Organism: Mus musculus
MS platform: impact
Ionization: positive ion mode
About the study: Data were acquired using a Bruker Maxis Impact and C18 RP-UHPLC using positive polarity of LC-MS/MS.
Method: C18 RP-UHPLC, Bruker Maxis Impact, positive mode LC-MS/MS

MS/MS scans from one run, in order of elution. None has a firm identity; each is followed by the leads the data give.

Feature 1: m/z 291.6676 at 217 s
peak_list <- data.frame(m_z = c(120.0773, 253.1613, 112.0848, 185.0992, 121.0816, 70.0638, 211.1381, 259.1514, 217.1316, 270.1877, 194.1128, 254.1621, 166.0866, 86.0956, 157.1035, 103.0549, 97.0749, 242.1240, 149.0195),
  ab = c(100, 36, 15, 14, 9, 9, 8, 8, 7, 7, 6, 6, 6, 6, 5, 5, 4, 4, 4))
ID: Low-mass fragments fit 86.0956 C5H12N+, 70.0638 C4H8N+. No confident formula. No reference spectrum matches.

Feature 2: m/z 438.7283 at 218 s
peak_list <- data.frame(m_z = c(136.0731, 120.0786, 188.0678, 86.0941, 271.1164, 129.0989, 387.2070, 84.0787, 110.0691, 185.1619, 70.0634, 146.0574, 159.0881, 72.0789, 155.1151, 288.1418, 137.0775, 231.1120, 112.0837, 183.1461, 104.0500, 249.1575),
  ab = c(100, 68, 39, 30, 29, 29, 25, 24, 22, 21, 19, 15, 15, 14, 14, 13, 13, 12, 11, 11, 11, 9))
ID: Low-mass fragments fit 104.0500 C7H6N+, 72.0789 C4H10N+, 70.0634 C4H8N+. Commonly read as 70.0634 (proline immonium), though other structures fit. No confident formula. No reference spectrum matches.

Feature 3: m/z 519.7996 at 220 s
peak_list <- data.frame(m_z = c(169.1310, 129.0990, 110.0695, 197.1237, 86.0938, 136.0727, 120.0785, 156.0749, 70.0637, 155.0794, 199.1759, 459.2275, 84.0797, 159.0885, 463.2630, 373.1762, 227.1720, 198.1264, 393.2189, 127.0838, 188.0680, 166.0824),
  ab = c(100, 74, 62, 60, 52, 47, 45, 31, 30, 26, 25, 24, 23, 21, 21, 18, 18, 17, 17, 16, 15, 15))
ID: Low-mass fragments fit 84.0797 C5H10N+, 70.0637 C4H8N+. Commonly read as 84.0797 (lysine or pipecolate immonium), 70.0637 (proline immonium), though other structures fit. No confident formula. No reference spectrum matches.
